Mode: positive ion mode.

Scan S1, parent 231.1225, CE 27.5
69.071 100 = C5H9+; 69.034 93 = C4H5O+; 85.029 77 = C4H5O2+; 87.081 47 = C5H11O+; 97.029 38 = C5H5O2+; 81.034 31 = C5H5O+; 127.039 23 = C6H7O3+; 57.034 22 = C3H5O+; 81.071 14 = C6H9+; 99.044 13 = C5H7O2+; 79.055 12 = C6H7+; 95.086 12 = C7H11+; 145.049 12 = C6H9O4+; 111.081 12 = C7H11O+; 98.976 11; 71.050 11 = C4H7O+; 61.029 11 = C2H5O2+; 93.070 11 = C7H9+; 109.029 10 = C6H5O2+; 55.019 10 = C3H3O+; 91.054 9 = C7H7+; 67.055 9 = C5H7+; 116.986 9; 231.123 9 = precursor; 53.039 8 = C4H5+; 73.029 8 = C3H5O2+; 105.070 8 = C8H9+; 107.086 7 = C8H11+; 55.055 6 = C4H7+; 123.080 4 = C8H11O+; 99.081 4 = C6H11O+; 71.013 4 = C3H3O2+; 95.049 4 = C6H7O+; 109.065 4 = C7H9O+; 53.003 4 = C3HO+; 83.050 4
Interpretation: Best ion formula, uncertain: C11H19O5+. (p = 0.76).

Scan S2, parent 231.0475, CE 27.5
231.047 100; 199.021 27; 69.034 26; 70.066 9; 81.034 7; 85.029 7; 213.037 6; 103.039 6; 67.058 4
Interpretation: Mass differences fit H2O to 213.037, CH4O to 199.021. By mass alone: 103.039 C4H7O3+, 81.034 C5H5O+. No formula scored well. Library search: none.

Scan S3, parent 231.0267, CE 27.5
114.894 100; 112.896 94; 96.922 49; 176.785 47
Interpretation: Reads as inorganic or metal-containing ion. (p = 0.65).

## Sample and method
Source given for the study: Alsophila spinulosa
Mass spectrometer: Q Exactive
Study: Reference metabolome of Alsophila spinulosa, several tissues, redundant spectra removed
